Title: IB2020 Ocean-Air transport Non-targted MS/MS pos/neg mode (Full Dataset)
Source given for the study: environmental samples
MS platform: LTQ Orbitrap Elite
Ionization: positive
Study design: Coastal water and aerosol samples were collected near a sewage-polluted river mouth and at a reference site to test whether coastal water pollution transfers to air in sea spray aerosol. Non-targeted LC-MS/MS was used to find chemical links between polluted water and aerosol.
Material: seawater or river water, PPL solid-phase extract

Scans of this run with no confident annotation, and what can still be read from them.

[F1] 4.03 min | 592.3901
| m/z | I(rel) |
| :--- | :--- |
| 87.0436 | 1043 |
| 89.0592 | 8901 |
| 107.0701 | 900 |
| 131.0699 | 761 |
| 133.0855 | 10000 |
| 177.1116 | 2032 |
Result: C26H58NO13+; most likely C26H54O13 as [M+NH4]+. No structure assigned. Class: Organooxygen compounds.
Possible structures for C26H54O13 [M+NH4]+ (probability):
- 0.43 CCOCCOCCOCCOCCOCCOCCOCCOCCOCCOCCOCCOCCO
- 0.05 OCCOCCOCCOCCOCCOCCCCOCCOCCOCCOCCOCCOCCO
- 0.52 not listed
Annotated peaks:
- 87.0436 C4H7O2+
- 89.0592 C4H9O2+
- 107.0701 C4H11O3+
- 131.0699 C6H11O3+
- 133.0855 C6H13O3+
- 177.1116 C8H17O4+

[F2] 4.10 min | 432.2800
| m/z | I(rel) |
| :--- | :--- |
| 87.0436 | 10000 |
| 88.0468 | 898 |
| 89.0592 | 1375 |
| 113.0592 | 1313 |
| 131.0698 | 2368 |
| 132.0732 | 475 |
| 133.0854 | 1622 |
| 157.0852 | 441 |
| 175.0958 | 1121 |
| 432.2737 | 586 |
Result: Tentatively Nonaethylene glycol, OCCOCCOCCOCCOCCOCCOCCOCCOCCO (C18H38O10, [M+NH4]+). Class: Organooxygen compounds.
Possible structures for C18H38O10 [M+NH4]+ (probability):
- 0.63 Nonaethylene glycol, OCCOCCOCCOCCOCCOCCOCCOCCOCCO
- 0.37 not listed
Annotated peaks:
- 87.0436 C4H7O2+
- 89.0592 C4H9O2+
- 113.0592 C6H9O2+
- 131.0698 C6H11O3+
- 133.0854 C6H13O3+
- 157.0852 C8H13O3+
- 175.0958 C8H15O4+
- 432.2737 C18H42NO10+ (precursor)

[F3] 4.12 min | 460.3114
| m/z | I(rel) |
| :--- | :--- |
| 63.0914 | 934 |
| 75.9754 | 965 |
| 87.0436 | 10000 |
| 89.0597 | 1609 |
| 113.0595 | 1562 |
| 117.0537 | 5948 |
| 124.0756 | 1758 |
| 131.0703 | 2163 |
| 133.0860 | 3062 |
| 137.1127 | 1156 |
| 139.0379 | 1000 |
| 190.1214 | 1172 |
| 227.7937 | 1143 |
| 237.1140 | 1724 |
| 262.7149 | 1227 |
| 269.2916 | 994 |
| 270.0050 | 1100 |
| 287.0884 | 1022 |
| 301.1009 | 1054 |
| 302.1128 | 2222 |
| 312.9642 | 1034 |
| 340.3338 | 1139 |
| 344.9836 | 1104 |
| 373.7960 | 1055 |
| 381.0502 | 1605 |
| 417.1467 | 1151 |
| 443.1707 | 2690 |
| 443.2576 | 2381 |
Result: C20H46NO10+; most likely C20H42O10 as [M+NH4]+. No structure assigned. Class: Organooxygen compounds. This scan alone may not settle the call.
Annotated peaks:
- 87.0436 C4H7O2+
- 89.0597 C4H9O2+
- 113.0595 C6H9O2+
- 117.0537 C5H9O3+
- 131.0703 C6H11O3+
- 133.0860 C6H13O3+
- 139.0379 C7H7O3+
- 190.1214 C12H16NO+

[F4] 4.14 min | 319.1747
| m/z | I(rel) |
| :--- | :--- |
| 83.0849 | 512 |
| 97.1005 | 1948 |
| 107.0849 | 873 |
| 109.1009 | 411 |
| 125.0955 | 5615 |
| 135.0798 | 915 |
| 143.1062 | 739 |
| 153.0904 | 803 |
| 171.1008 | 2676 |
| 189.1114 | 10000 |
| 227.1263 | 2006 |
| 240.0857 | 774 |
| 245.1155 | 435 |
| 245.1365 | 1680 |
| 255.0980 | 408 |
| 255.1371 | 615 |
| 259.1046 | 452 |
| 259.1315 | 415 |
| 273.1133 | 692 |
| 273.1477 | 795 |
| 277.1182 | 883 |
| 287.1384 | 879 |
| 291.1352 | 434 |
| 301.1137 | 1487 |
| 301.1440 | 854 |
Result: Small ions: 171.1008 C9H15O3+, 143.1062 C8H15O2+, 125.0955 C8H13O+, 107.0849 C8H11+, 97.1005 C7H13+, 83.0849 C6H11+. Ranked ion formulas (unconfirmed): C15H27O7+ (score 0.44, explains 66%).

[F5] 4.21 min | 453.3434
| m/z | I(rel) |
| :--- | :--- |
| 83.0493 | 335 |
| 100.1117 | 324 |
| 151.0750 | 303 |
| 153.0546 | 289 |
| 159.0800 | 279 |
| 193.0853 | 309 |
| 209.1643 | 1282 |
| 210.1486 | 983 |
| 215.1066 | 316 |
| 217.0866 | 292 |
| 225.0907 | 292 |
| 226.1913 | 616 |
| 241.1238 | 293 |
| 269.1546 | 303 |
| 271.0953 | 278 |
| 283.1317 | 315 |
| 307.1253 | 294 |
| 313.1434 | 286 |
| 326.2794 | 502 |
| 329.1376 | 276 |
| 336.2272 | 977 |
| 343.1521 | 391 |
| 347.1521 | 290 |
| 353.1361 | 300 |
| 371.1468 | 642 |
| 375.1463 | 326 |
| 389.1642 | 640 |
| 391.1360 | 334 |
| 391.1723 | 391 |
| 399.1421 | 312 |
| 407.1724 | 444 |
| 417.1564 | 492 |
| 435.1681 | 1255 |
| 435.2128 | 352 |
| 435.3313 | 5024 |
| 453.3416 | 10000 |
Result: Tentatively O=C1CCCCC(=O)NCCCCCCNC(=O)CCCCC(=O)NCCCCCCN1 (C24H44N4O4, [M+H]+). Class: Lactams. This scan alone may not settle the call.
Possible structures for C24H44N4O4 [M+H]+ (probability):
- 0.59 O=C1CCCCC(=O)NCCCCCCNC(=O)CCCCC(=O)NCCCCCCN1
- 0.07 O=C1CCCCCNC(=O)CCCCCNC(=O)CCCCCNC(=O)CCCCCN1
- 0.34 not listed
Annotated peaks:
- 83.0493 C5H7O+
- 100.1117 C6H14N+
- 151.0750 C9H11O2+
- 153.0546 C8H9O3+
- 159.0800 C11H11O+
- 193.0853 C11H13O3+
- 209.1643 C12H21N2O+
- 210.1486 C12H20NO2+
- 215.1066 C14H15O2+
- 225.0907 C15H13O2+
- 226.1913 C12H24N3O+
- 326.2794 C18H36N3O2+
- 336.2272 C18H30N3O3+
- 435.3313 C24H43N4O3+ (loss of H2O)
- 453.3416 C24H45N4O4+ (precursor)

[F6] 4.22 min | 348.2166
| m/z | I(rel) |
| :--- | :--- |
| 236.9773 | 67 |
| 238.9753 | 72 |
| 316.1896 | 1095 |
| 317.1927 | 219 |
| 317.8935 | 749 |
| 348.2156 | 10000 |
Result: Tentative composition C20H30NO4+.
Annotated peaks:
- 316.1896 C19H26NO3+ (loss of CH4O)
- 348.2156 C20H30NO4+ (precursor)

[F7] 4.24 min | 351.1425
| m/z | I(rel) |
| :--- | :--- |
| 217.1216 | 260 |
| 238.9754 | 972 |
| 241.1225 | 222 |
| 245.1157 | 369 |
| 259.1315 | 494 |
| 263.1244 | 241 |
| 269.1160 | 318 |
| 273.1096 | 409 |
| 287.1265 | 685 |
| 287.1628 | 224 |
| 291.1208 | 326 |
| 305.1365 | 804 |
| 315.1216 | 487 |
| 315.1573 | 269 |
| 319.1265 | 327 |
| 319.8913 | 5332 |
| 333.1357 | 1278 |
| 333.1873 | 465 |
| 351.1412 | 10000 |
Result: C18H23O7+; most likely C18H22O7 as [M+H]+. No structure assigned.

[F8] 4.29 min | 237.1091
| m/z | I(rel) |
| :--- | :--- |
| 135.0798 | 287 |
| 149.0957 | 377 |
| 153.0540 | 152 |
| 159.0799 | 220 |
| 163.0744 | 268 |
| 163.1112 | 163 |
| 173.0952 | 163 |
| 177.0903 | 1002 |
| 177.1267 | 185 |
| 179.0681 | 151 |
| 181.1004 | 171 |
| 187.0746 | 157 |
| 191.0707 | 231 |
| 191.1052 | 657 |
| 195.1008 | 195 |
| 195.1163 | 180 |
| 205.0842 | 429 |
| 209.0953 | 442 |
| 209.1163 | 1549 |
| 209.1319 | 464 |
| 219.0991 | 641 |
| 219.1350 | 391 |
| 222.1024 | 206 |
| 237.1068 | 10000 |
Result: No annotation.

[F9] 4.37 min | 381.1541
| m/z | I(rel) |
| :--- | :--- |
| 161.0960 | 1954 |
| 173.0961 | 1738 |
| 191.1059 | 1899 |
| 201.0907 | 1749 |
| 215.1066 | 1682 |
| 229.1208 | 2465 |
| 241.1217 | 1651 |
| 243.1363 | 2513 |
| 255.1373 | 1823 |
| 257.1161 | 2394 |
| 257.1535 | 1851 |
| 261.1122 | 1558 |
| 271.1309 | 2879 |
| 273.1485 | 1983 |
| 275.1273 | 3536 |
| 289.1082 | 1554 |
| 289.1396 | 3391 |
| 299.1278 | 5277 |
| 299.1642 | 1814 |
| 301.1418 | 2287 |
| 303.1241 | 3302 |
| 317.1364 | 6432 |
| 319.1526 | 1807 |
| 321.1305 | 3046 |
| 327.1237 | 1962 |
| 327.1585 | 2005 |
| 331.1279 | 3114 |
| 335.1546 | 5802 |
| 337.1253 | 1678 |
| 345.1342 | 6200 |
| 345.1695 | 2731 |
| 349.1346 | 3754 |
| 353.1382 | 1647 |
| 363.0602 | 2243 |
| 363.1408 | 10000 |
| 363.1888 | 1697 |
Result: Neutral losses: CH2O2 + H2O to 317.1364, C6H12O6 to 201.0907.

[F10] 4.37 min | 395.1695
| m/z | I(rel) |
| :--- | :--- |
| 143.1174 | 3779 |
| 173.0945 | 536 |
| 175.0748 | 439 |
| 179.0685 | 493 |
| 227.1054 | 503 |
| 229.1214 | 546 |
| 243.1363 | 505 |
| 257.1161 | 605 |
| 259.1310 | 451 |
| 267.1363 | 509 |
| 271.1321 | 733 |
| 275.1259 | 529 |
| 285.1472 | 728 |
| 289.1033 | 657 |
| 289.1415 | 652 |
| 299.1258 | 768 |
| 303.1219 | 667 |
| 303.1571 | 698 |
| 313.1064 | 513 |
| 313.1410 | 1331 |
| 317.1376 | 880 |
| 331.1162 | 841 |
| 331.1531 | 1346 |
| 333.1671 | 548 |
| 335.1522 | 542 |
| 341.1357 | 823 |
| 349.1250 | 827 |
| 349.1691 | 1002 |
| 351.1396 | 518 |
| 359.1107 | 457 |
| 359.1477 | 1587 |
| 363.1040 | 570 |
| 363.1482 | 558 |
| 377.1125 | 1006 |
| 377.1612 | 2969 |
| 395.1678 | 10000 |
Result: C20H27O8+; most likely C20H26O8 as [M+H]+. No structure assigned.
Annotated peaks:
- 173.0945 C12H13O+
- 175.0748 C11H11O2+
- 179.0685 C10H11O3+
- 227.1054 C15H15O2+
- 229.1214 C15H17O2+
- 243.1363 C16H19O2+
- 257.1161 C16H17O3+
- 259.1310 C16H19O3+
- 267.1363 C18H19O2+
- 271.1321 C17H19O3+
- 275.1259 C16H19O4+
- 285.1472 C18H21O3+
- 289.1415 C17H21O4+
- 299.1258 C18H19O4+ (loss of C2H8O4)
- 303.1219 C17H19O5+ (loss of C3H8O3)
- 303.1571 C18H23O4+ (loss of C2H4O4)
- 313.1064 C18H17O5+ (loss of C2H10O3)
- 313.1410 C19H21O4+ (loss of CH6O4)
- 317.1376 C18H21O5+ (loss of C2H6O3)
- 331.1162 C18H19O6+ (loss of C2H8O2)
- 331.1531 C19H23O5+ (loss of CH2O2 + H2O)
- 333.1671 C19H25O5+ (loss of CH2O3)
- 341.1357 C20H21O5+ (loss of 3 H2O)
- 359.1477 C20H23O6+ (loss of 2 H2O)
- 395.1678 C20H27O8+ (precursor)

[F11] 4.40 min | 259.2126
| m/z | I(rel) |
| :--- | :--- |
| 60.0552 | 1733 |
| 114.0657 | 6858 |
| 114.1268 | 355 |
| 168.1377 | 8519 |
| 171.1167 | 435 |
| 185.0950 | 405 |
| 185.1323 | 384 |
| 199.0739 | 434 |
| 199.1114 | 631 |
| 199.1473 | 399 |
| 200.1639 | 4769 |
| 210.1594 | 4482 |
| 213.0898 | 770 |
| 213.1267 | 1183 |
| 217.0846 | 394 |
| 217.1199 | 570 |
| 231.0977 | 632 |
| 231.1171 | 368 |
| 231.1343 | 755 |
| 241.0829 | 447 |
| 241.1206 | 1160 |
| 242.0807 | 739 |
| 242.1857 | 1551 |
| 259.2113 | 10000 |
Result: C12H27N4O2+; most likely C12H26N4O2 as [M+H]+. No structure assigned. Class: Carboxylic acids and derivatives.
Annotated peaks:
- 114.0657 C4H8N3O+
- 114.1268 C7H16N+
- 168.1377 C10H18NO+ (loss of C2H9N3O)
- 200.1639 C11H22NO2+ (loss of CH5N3)
- 210.1594 C11H20N3O+ (loss of CH7NO)
- 242.1857 C12H24N3O2+ (loss of NH3)
- 259.2113 C12H27N4O2+ (precursor)

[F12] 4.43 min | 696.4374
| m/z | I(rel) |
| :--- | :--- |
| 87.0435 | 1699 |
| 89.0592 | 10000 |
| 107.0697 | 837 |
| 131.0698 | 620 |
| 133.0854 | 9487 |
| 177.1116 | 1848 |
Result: [M+NH4]+ of C30H62O16, probably HO-PEG15-OH, OCCOCCOCCOCCOCCOCCOCCOCCOCCOCCOCCOCCOCCOCCOCCO. Class: Organooxygen compounds.
Possible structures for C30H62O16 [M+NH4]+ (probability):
- 0.89 HO-PEG15-OH, OCCOCCOCCOCCOCCOCCOCCOCCOCCOCCOCCOCCOCCOCCOCCO
- 0.11 not listed
Annotated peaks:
- 87.0435 C4H7O2+
- 89.0592 C4H9O2+ from *CCOCCO
- 107.0697 C4H11O3+ from *OCCOCCO
- 131.0698 C6H11O3+
- 133.0854 C6H13O3+ from *CCOCCOCCO
- 177.1116 C8H17O4+ from *CCOCCOCCOCCO

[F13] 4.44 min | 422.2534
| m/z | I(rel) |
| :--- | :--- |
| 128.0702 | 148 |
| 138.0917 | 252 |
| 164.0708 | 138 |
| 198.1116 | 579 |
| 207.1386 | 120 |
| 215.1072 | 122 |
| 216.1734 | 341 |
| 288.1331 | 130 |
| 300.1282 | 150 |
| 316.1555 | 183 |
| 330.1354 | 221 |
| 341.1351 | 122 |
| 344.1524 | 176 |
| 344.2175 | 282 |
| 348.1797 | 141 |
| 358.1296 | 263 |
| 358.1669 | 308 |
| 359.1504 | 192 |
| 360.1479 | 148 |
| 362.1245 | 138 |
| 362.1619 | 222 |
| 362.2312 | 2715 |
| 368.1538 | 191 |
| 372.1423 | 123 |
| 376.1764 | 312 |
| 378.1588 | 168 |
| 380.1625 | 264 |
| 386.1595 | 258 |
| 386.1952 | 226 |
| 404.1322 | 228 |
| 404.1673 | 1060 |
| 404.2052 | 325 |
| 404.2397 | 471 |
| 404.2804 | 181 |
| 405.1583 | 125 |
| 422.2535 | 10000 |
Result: Tentative composition C23H36NO6+.
Annotated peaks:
- 128.0702 C6H10NO2+
- 138.0917 C8H12NO+
- 164.0708 C9H10NO2+
- 198.1116 C10H16NO3+
- 216.1734 C15H22N+
- 348.1797 C19H26NO5+ (loss of C4H10O)
- 362.2312 C21H32NO4+ (loss of C2H4O2)
- 404.2397 C23H34NO5+ (loss of H2O)
- 422.2535 C23H36NO6+ (precursor)

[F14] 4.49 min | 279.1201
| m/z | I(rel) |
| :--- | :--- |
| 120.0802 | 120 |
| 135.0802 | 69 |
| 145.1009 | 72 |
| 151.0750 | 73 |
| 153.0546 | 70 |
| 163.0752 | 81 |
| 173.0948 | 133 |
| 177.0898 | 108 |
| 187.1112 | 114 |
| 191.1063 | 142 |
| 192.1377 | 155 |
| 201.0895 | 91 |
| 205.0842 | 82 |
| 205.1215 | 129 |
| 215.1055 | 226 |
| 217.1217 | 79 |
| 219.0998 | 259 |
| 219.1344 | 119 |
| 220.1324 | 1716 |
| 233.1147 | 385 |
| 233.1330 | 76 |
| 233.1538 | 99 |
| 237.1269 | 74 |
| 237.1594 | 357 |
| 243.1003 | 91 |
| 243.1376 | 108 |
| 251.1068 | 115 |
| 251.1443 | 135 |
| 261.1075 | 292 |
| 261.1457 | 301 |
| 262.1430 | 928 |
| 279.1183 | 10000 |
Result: Tentative composition C13H20NaO5+. This scan alone may not settle the call.

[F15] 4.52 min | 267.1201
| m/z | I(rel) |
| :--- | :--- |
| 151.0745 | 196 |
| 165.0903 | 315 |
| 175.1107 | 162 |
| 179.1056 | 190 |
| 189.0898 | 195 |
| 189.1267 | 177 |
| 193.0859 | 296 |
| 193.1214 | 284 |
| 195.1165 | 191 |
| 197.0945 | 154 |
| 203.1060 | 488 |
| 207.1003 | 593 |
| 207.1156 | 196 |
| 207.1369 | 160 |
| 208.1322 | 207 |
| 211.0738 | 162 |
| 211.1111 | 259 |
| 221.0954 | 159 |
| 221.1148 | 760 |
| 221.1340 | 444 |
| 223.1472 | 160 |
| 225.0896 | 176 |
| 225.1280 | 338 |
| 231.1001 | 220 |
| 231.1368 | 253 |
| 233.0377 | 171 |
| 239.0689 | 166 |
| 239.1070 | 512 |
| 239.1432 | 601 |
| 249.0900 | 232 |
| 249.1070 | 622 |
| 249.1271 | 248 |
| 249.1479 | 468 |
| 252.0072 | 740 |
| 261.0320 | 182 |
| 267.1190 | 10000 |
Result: Tentative composition C12H20NaO5+.

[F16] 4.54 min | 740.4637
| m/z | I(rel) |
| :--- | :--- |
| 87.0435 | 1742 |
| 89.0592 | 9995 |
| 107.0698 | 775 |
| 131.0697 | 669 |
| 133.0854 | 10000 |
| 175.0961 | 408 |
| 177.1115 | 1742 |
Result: [M+NH4]+ of C32H66O17, probably HO-PEG16-OH, OCCOCCOCCOCCOCCOCCOCCOCCOCCOCCOCCOCCOCCOCCOCCOCCO. Class: Organooxygen compounds.
Possible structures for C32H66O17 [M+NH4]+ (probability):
- 0.84 HO-PEG16-OH, OCCOCCOCCOCCOCCOCCOCCOCCOCCOCCOCCOCCOCCOCCOCCOCCO
- 0.16 not listed
Annotated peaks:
- 87.0435 C4H7O2+
- 89.0592 C4H9O2+ from *CCOCCO
- 107.0698 C4H11O3+ from *OCCOCCO
- 131.0697 C6H11O3+
- 133.0854 C6H13O3+ from *CCOCCOCCO
- 175.0961 C8H15O4+
- 177.1115 C8H17O4+ from *CCOCCOCCOCCO
